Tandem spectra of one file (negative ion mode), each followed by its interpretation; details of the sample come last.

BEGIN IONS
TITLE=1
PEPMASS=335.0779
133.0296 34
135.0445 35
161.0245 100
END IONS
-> C16H15O8-; most likely C16H16O8 as [M-H]-. No structure assigned. Class: Cinnamic acids and derivatives. RT = 209 s Energy setting: 30.
Ranked candidates for C16H16O8 [M-H]-: Dattelic acid, O=C(C=Cc1ccc(O)c(O)c1)OC1CC(C(=O)O)=CC(O)C1O, p=15%; 3-Caffeoylquinic acid lactone, O=C(C=Cc1ccc(O)c(O)c1)OC1CC2(O)CC(OC2=O)C1O, p=11%; 4-Caffeoyl-1,5-quinide, O=C(C=Cc1ccc(O)c(O)c1)OC1C(O)CC2(O)CC1OC2=O, p=5%; O=C(C=Cc1ccc(O)c(O)c1)OC1C(O)CC2CC1(O)C(=O)O2, p=5%; O=C(C=Cc1ccc(O)c(O)c1)OC1CC2(O)CC(O)C1OC2=O, p=4%; other, p=60%
Fragment ions: 133.0296 C8H5O2-; 135.0445 C8H7O2-; 161.0245 C9H5O3-

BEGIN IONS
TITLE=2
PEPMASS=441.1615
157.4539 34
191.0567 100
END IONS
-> Best ion formula, uncertain: C17H29O13-. This scan alone may not settle the call. RT = 209 s Energy setting: 30.
Ranked candidates for C16H28O11 [M+HCOO]-: CCC(C)C(=O)OC1OC(COC2OCC(O)C(O)C2O)C(O)C(O)C1O, p=20%; other, p=80%
Fragment ions: 191.0567 C7H11O6-

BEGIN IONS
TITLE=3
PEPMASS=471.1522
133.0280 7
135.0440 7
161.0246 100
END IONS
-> C21H27O12-; most likely C21H28O12 as [M-H]-. No structure assigned. RT = 220 s Energy setting: 30.
Fragment ions: 135.0440 C8H7O2-; 161.0246 C9H5O3-

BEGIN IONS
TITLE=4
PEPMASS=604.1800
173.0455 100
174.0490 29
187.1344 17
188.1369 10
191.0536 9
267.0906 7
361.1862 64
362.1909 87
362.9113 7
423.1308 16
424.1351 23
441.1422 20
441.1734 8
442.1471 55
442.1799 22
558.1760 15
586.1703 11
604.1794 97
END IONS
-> Best ion formula, uncertain: C26H35O14S-. What was isolated is the M+1 isotope of that ion. RT = 251 s Energy setting: 30.

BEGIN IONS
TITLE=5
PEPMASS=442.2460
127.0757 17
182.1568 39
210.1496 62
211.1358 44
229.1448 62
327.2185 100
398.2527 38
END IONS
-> Ranked ion formulas (unconfirmed): C22H36NO8- 0.66. Top candidate: [M-H]- of C22H37NO8. Assuming C22H36NO8-: assigned ions: 398.2527 C21H36NO6-, 327.2185 C18H31O5-, 229.1448 C12H21O4-, 210.1496 C12H20NO2-, 127.0757 C7H11O2-. RT = 252 s Energy setting: 30.

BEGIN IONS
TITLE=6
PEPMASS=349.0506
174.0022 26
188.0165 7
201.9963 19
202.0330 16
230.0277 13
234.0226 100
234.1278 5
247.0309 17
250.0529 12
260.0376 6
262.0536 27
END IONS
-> Ranked ion formulas (unconfirmed): C15H13N2O6S- 0.71. Top candidate: [M-H]- of C15H14N2O6S. Assuming C15H13N2O6S-: main product ions: 262.0536 C13H12NO3S-, 260.0376 C13H10NO3S-, 250.0529 C12H12NO3S-, 234.0226 C11H8NO3S-, 230.0277 C12H8NO2S-, 202.0330 C11H8NOS-, 188.0165 C10H6NOS-. RT = 258 s Energy setting: 30.

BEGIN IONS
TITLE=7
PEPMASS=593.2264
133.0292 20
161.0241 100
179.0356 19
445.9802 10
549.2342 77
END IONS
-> Ranked ion formulas (unconfirmed): C29H37O13- 0.32. Neutral losses: CO2 to 549.2342. RT = 270 s Energy setting: 30.

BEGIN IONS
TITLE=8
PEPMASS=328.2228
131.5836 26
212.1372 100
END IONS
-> Best ion formula, uncertain: C18H31O5-. What was isolated is the M+1 isotope of that ion. RT = 272 s Energy setting: 30.

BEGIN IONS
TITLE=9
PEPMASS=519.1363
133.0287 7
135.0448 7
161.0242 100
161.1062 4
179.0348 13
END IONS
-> Best ion formula, uncertain: C21H27O15-. The spectrum may be mixed. RT = 284 s Energy setting: 30.
Fragment ions: 133.0287 C8H5O2-; 135.0448 C8H7O2-; 161.0242 C9H5O3-; 179.0348 C9H7O4-

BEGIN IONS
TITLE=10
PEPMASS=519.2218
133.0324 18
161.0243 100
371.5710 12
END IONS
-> Best ion formula, uncertain: C27H35O10-. This scan alone may not settle the call. RT = 295 s Energy setting: 30.
Fragment ions: 161.0243 C9H5O3-

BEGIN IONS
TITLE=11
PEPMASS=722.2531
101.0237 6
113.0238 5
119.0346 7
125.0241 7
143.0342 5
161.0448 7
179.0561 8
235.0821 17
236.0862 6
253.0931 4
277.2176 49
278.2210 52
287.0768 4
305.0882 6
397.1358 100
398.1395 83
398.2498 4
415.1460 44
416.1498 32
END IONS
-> Small ions: 113.0238 C5H5O3-, 101.0237 C4H5O3-. The spectrum may be mixed. RT = 379 s Energy setting: 30.

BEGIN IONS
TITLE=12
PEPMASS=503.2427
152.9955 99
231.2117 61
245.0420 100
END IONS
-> Tentatively the lipid LPG 18:4 (C24H41O9P, [M-H]-). RT = 412 s Energy setting: 30.
Fragment ions: 152.9955 C3H6O5P-; 231.2117 C17H27-; 245.0420 C6H14O8P-

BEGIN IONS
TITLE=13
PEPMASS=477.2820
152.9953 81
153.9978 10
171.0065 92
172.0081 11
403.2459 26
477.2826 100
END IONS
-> Best ion formula, uncertain: C23H43NO7P-. Class: Glycerophospholipids. What was isolated is the M+1 isotope of that ion. RT = 448 s Energy setting: 30.

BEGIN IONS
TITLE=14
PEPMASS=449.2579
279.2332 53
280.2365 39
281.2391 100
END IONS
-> C22H40O7P-; most likely C22H41O7P as [M-H]-. No structure assigned. What was isolated is the M+2 isotope of that ion. RT = 466 s Energy setting: 30.

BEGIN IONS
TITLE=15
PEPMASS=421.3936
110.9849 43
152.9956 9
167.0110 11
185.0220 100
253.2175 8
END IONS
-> Likely multiply charged ion. Another ion of the same compound would help confirm this. The spectrum may be mixed. RT = 483 s Energy setting: 30.

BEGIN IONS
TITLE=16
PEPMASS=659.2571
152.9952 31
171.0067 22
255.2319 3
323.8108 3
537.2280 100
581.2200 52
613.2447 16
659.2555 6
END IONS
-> Ranked ion formulas (unconfirmed): C23H48O19P- 0.14. RT = 489 s Energy setting: 30.

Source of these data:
Source: Ipomoea batatas
Mass spectrometer: Shimadzu LCMS-9030
Preparation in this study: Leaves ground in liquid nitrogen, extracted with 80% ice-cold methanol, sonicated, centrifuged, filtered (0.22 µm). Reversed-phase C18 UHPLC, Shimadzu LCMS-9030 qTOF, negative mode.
Material: leaves
Method: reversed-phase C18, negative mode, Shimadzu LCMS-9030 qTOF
Extract: 80% methanol
Strain: Jane
This injection: sample source: leaves Biological Replication
Data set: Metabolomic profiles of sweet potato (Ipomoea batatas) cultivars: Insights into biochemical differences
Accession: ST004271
